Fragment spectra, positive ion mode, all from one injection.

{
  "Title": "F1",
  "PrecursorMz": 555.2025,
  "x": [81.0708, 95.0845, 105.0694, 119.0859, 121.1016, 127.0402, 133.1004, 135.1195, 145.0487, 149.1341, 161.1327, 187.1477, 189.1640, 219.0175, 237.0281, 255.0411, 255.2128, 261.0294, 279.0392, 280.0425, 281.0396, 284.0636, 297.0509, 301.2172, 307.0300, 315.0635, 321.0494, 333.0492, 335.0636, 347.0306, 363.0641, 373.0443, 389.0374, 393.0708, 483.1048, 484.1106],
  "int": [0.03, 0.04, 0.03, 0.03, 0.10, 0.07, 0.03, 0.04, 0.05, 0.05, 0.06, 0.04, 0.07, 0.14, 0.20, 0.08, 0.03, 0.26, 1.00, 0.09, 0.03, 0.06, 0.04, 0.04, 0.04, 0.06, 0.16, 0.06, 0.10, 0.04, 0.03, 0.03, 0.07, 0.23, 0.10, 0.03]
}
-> Fragments with one fitting formula: 161.1327 C12H17+, 121.1016 C9H13+. No confident formula. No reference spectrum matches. RT = 4.6 min

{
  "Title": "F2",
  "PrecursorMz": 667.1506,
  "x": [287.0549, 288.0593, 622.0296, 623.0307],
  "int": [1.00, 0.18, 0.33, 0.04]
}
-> Tentatively Luteolin 7-O-(2-apiosyl-6-malonyl)-glucoside, O=C(O)CC(=O)OCC1OC(Oc2cc(O)c3c(=O)cc(-c4ccc(O)c(O)c4)oc3c2)C(OC2OCC(O)(CO)C2O)C(O)C1O or a related isomer (C29H30O18, [M+H]+). Likely class: Flavonoids. (p = 0.51). RT = 4.0 min.
Assigned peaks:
287.0549 = C15H11O6+
Structure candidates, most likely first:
Luteolin 7-O-(2-apiosyl-6-malonyl)-glucoside, O=C(O)CC(=O)OCC1OC(Oc2cc(O)c3c(=O)cc(-c4ccc(O)c(O)c4)oc3c2)C(OC2OCC(O)(CO)C2O)C(O)C1O as [M+H]+ (0.32)
Cyanidin 3-(6''-malonylsambubioside), O=C(O)CC(=O)OCC1OC(Oc2cc3c(O)cc(O)cc3[o+]c2-c2ccc(O)c(O)c2)C(OC2OCC(O)C(O)C2O)C(O)C1O as [M]+ (0.08)
other (0.60)

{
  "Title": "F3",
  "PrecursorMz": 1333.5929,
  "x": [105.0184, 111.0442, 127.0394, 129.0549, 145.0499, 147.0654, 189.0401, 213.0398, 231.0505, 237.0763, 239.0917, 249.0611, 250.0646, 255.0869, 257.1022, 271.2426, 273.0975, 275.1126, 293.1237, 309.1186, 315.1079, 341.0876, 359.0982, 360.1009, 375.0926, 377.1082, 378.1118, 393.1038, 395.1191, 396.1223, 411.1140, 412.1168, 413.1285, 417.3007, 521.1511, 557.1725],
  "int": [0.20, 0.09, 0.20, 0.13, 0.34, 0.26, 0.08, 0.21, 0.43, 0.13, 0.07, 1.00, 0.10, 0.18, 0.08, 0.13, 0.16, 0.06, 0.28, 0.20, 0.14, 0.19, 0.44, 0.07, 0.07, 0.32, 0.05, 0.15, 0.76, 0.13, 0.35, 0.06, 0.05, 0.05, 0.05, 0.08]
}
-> Fragments with one fitting formula: 147.0654 C6H11O4+, 145.0499 C6H9O4+, 129.0549 C6H9O3+, 127.0394 C6H7O3+, 111.0442 C6H7O2+, 105.0184 C3H5O4+. No confident formula. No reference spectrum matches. RT = 5.0 min

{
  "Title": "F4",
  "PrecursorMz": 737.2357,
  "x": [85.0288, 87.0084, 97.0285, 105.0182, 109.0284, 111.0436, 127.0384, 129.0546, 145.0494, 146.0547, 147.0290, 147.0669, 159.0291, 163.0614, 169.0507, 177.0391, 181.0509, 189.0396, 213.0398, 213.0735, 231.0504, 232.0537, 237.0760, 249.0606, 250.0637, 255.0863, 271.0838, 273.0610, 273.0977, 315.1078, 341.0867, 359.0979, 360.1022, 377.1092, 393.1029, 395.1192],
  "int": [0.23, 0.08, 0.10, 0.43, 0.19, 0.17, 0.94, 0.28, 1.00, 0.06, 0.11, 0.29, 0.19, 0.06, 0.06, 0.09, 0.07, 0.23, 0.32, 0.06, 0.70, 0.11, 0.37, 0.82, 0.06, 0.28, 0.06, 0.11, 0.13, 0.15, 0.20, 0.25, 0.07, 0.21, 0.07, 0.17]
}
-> Ion C27H45O23+, likely [M+H]+ of C27H44O23; structure open. (p = 0.88). RT = 5.0 min.
Assigned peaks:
85.0288 = C4H5O2+
87.0084 = C3H3O3+
97.0285 = C5H5O2+
105.0182 = C3H5O4+
109.0284 = C6H5O2+
111.0436 = C6H7O2+
127.0384 = C6H7O3+
129.0546 = C6H9O3+
145.0494 = C6H9O4+
147.0290 = C5H7O5+
159.0291 = C6H7O5+
169.0507 = C8H9O4+
177.0391 = C6H9O6+
189.0396 = C7H9O6+
213.0398 = C9H9O6+
231.0504 = C9H11O7+
237.0760 = C12H13O5+
249.0606 = C9H13O8+
255.0863 = C12H15O6+
273.0610 = C11H13O8+
273.0977 = C12H17O7+
315.1078 = C14H19O8+
341.0867 = C15H17O9+
359.0979 = C15H19O10+
377.1092 = C15H21O11+
393.1029 = C15H21O12+
395.1192 = C15H23O12+

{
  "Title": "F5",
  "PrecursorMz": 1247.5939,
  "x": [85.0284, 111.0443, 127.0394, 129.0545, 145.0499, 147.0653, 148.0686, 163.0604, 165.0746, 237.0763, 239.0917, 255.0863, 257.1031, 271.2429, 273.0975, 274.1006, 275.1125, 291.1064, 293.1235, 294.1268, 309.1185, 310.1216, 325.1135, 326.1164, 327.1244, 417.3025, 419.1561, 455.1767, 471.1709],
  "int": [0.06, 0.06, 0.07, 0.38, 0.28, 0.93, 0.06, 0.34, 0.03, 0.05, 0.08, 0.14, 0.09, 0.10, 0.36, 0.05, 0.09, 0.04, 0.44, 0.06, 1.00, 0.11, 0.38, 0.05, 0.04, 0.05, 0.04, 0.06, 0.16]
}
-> Tentatively C=CC(C)(CCC=C(C)CCC=C(C)CCC=C(C)COC1OC(COC2OC(C)C(O)C(O)C2O)C(OC2OC(C)C(OC3OC(CO)C(O)C(O)C3O)C(O)C2O)C(O)C1O)OC1OC(CO)C(O)C(O)C1OC1OC(CO)C(O)C(O)C1O or a related isomer (C56H94O30, [M+H]+). Likely class: Prenol lipids. (p = 0.52). RT = 4.9 min.
Assigned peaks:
85.0284 = C4H5O2+
111.0443 = C6H7O2+
127.0394 = C6H7O3+
129.0545 = C6H9O3+
145.0499 = C6H9O4+
147.0653 = C6H11O4+
163.0604 = C6H11O5+
237.0763 = C12H13O5+
239.0917 = C12H15O5+
255.0863 = C12H15O6+
257.1031 = C12H17O6+
271.2429 = C20H31+
273.0975 = C12H17O7+
275.1125 = C12H19O7+
293.1235 = C12H21O8+
309.1185 = C12H21O9+
325.1135 = C12H21O10+
419.1561 = C18H27O11+
455.1767 = C18H31O13+
471.1709 = C18H31O14+
Structure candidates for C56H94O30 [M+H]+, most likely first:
C=CC(C)(CCC=C(C)CCC=C(C)CCC=C(C)COC1OC(COC2OC(C)C(O)C(O)C2O)C(O)C(OC2OC(C)C(O)C(O)C2O)C1OC1OC(CO)C(O)C(O)C1O)OC1OC(CO)C(O)C(O)C1OC1OC(CO)C(O)C(O)C1O (0.30)
C=CC(C)(CCC=C(C)CCC=C(C)CCC=C(C)COC1OC(COC2OC(C)C(O)C(O)C2O)C(OC2OC(C)C(OC3OC(CO)C(O)C(O)C3O)C(O)C2O)C(O)C1O)OC1OC(CO)C(O)C(O)C1OC1OC(CO)C(O)C(O)C1O (0.23)
C=CC(C)(CCC=C(C)CCC=C(C)CCC=C(C)COC1OC(COC2OC(C)C(O)C(O)C2O)C(OC2OC(C)C(O)C(O)C2O)C(O)C1O)OC1OC(CO)C(OC2OC(CO)C(O)C(O)C2O)C(O)C1OC1OC(CO)C(O)C(O)C1O (0.06)
other (0.41)

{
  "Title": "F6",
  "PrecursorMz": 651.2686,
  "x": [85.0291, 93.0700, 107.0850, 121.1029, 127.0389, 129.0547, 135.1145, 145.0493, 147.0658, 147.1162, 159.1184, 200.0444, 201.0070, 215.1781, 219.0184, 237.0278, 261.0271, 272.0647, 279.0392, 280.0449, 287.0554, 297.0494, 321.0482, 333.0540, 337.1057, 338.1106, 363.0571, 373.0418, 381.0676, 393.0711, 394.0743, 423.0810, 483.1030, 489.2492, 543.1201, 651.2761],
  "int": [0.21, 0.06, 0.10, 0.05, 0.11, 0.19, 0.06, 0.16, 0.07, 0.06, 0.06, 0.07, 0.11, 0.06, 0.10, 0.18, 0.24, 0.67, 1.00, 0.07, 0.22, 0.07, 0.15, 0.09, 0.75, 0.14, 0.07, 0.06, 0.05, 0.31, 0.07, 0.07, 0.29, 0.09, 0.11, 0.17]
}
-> Fragments with one fitting formula: 129.0547 C6H9O3+, 127.0389 C6H7O3+, 93.0700 C7H9+, 85.0291 C4H5O2+. No confident formula. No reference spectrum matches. RT = 4.7 min

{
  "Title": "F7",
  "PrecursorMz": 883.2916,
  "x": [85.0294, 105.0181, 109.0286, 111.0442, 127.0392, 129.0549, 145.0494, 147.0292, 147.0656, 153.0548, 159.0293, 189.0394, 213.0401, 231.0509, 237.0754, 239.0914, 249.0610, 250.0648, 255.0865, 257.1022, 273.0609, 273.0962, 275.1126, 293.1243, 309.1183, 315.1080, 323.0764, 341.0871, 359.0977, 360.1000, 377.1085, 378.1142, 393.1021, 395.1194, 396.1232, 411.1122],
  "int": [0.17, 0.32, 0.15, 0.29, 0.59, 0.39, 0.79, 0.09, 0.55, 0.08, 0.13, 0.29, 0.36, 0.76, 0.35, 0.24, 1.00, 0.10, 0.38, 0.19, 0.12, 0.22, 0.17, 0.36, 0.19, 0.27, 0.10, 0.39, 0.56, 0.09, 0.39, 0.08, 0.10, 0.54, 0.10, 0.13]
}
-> Tentative composition C33H55O27+. (p = 0.76). RT = 5.0 min.
Assigned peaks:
85.0294 = C4H5O2+
105.0181 = C3H5O4+
109.0286 = C6H5O2+
111.0442 = C6H7O2+
127.0392 = C6H7O3+
129.0549 = C6H9O3+
145.0494 = C6H9O4+
147.0292 = C5H7O5+
147.0656 = C6H11O4+
153.0548 = C8H9O3+
159.0293 = C6H7O5+
189.0394 = C7H9O6+
213.0401 = C9H9O6+
231.0509 = C9H11O7+
237.0754 = C12H13O5+
239.0914 = C12H15O5+
249.0610 = C9H13O8+
255.0865 = C12H15O6+
257.1022 = C12H17O6+
273.0609 = C11H13O8+
273.0962 = C12H17O7+
275.1126 = C12H19O7+
293.1243 = C12H21O8+
309.1183 = C12H21O9+
315.1080 = C14H19O8+
323.0764 = C15H15O8+
341.0871 = C15H17O9+
359.0977 = C15H19O10+
377.1085 = C15H21O11+
393.1021 = C15H21O12+
395.1194 = C15H23O12+

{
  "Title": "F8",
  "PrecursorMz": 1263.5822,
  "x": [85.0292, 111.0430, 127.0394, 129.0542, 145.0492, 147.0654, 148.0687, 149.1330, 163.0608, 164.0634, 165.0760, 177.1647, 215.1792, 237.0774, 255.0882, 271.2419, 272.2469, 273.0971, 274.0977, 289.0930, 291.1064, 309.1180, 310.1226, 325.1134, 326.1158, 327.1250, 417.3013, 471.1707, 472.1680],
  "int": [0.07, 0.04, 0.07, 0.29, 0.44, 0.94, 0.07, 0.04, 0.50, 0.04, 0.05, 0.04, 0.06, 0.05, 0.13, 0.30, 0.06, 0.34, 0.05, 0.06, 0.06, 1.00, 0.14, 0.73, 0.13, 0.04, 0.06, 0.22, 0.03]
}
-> Tentatively C=CC(C)(CCC=C(C)CCC=C(C)CCC=C(C)COC1OC(COC2OC(C)C(O)C(O)C2O)C(O)C(O)C1OC1OC(CO)C(O)C(O)C1O)OC1OC(CO)C(OC2OC(CO)C(O)C(O)C2O)C(O)C1OC1OC(CO)C(O)C(O)C1O or a related isomer (C56H94O31, [M+H]+). Likely class: Prenol lipids. (p = 0.51). RT = 4.7 min.
Assigned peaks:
85.0292 = C4H5O2+
127.0394 = C6H7O3+
129.0542 = C6H9O3+
145.0492 = C6H9O4+
147.0654 = C6H11O4+
163.0608 = C6H11O5+
165.0760 = C6H13O5+
177.1647 = C13H21+
215.1792 = C16H23+
271.2419 = C20H31+
273.0971 = C12H17O7+
289.0930 = C12H17O8+
309.1180 = C12H21O9+
325.1134 = C12H21O10+
417.3013 = C26H41O4+
471.1707 = C18H31O14+

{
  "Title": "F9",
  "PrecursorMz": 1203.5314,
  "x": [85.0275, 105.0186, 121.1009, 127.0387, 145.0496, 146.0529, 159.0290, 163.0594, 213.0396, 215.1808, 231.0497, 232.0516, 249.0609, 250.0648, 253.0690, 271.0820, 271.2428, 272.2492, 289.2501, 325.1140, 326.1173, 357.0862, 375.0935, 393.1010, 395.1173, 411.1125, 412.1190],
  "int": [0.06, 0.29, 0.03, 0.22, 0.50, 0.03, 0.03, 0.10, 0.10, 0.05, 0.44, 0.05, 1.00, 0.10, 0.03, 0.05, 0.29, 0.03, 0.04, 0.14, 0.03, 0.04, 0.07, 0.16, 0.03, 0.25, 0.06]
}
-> Fragments with one fitting formula: 145.0496 C6H9O4+, 127.0387 C6H7O3+, 105.0186 C3H5O4+. No confident formula. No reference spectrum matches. RT = 4.9 min

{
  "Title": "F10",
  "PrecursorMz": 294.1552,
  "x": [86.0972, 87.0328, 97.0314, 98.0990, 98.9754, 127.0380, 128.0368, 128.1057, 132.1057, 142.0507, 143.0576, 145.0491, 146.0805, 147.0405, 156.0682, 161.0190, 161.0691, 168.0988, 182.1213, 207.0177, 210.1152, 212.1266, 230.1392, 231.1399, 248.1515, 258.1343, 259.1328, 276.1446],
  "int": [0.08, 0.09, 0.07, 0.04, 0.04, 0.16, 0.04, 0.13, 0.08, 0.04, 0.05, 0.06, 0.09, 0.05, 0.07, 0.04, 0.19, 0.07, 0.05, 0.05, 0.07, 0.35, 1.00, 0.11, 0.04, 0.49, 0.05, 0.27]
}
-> Tentatively CC(C)CC(NC(C=O)C(O)C(O)C(O)CO)C(=O)O or a related isomer (C12H23NO7, [M+H]+). A better scan would help confirm this. (p = 0.51). RT = 0.4 min.
Assigned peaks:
86.0972 = C5H12N+
142.0507 = C6H8NO3+
145.0491 = C6H9O4+
146.0805 = C6H12NO3+
230.1392 = C11H20NO4+ loss of CH2O2 + H2O
258.1343 = C12H20NO5+ loss of 2 H2O
276.1446 = C12H22NO6+ loss of H2O
Structure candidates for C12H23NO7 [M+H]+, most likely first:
CC(C)CC(NC(C=O)C(O)C(O)C(O)CO)C(=O)O (0.51)
2-[(2,3,4,5-tetrahydroxyoxan-2-yl)methylamino]hexanoic acid, CCCCC(NCC1(O)OCC(O)C(O)C1O)C(=O)O (0.03)
other (0.46)

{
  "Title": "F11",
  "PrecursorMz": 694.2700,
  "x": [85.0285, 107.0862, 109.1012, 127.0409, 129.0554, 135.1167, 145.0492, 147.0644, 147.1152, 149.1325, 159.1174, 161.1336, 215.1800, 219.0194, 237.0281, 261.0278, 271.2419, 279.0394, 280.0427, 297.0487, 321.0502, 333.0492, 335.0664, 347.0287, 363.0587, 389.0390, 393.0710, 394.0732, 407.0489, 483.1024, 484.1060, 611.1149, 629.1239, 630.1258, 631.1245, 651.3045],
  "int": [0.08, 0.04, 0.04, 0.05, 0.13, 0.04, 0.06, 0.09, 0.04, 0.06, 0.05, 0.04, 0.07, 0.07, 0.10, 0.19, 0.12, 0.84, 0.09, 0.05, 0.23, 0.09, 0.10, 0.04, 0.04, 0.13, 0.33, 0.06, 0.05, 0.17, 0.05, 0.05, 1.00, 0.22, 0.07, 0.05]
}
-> Fragments with one fitting formula: 159.1174 C12H15+, 149.1325 C11H17+, 129.0554 C6H9O3+, 85.0285 C4H5O2+. No confident formula. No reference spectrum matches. RT = 4.8 min

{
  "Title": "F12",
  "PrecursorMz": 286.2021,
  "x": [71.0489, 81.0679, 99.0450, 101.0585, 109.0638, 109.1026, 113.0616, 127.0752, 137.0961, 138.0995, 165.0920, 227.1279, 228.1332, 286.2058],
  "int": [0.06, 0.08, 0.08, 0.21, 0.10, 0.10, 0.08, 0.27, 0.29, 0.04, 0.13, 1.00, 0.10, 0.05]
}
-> Tentative composition C15H28NO4+. This ion alone may not settle the call. (p = 0.87). RT = 3.7 min.
Assigned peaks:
71.0489 = C4H7O+
99.0450 = C5H7O2+
127.0752 = C7H11O2+
137.0961 = C9H13O+
227.1279 = C12H19O4+ loss of C3H9N

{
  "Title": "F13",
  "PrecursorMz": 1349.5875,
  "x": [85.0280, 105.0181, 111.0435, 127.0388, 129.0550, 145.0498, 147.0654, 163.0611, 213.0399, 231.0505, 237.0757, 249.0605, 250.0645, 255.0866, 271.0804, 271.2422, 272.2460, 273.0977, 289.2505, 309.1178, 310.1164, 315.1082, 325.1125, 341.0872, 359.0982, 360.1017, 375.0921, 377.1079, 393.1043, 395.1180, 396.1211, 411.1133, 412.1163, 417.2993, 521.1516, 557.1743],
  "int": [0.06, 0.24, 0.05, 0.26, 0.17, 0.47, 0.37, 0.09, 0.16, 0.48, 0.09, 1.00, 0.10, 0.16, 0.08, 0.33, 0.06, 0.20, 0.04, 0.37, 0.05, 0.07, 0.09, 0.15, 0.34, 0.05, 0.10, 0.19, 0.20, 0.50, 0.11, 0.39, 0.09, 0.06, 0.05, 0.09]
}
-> Fragments with one fitting formula: 147.0654 C6H11O4+, 145.0498 C6H9O4+, 129.0550 C6H9O3+, 127.0388 C6H7O3+, 105.0181 C3H5O4+, 85.0280 C4H5O2+. No confident formula. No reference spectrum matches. RT = 4.8 min

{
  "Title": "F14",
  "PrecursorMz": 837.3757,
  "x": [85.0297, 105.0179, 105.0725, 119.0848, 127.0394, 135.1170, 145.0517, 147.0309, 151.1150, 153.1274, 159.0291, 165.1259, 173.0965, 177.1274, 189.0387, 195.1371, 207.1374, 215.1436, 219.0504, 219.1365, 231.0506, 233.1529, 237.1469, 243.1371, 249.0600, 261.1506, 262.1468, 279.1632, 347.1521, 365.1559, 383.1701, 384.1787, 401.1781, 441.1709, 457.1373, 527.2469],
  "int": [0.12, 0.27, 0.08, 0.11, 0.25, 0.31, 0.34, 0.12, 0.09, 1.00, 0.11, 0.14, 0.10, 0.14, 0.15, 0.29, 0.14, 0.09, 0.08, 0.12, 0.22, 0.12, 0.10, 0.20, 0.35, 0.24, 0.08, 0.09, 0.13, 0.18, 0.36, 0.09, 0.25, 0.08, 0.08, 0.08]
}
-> Tentative composition C38H61O20+. (p = 0.82). RT = 4.4 min.
Assigned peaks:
105.0179 = C3H5O4+
119.0848 = C9H11+
127.0394 = C6H7O3+
135.1170 = C10H15+
153.1274 = C10H17O+
159.0291 = C6H7O5+
173.0965 = C12H13O+
177.1274 = C12H17O+
189.0387 = C7H9O6+
207.1374 = C13H19O2+
215.1436 = C15H19O+
219.0504 = C8H11O7+
231.0506 = C9H11O7+
233.1529 = C15H21O2+
249.0600 = C9H13O8+
383.1701 = C19H27O8+
441.1709 = C28H25O5+

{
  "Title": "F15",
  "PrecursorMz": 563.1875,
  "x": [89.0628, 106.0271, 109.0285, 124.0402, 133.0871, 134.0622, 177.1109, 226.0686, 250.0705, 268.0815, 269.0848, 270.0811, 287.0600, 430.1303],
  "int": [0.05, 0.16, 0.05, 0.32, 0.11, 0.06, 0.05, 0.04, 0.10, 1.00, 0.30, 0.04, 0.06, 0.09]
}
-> Tentative composition C26H31N2O12+. (p = 0.55). RT = 3.8 min.
Assigned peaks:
109.0285 = C6H5O2+
124.0402 = C6H6NO2+
250.0705 = C12H12NO5+
268.0815 = C12H14NO6+
430.1303 = C25H20NO6+
Structure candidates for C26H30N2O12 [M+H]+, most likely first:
N#CC(OC1OC(COC2OC(COC(=O)c3cccnc3)C(O)C(O)C2O)C(O)C(O)C1O)c1ccccc1 (0.29)
other (0.71)

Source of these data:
Source given for the study: food metagenome
Mass spectrometer: maXis
Extract: ethanol-water
Method: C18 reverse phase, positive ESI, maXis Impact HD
Material: food
Project: GFOP - Food - Plate1-26;28
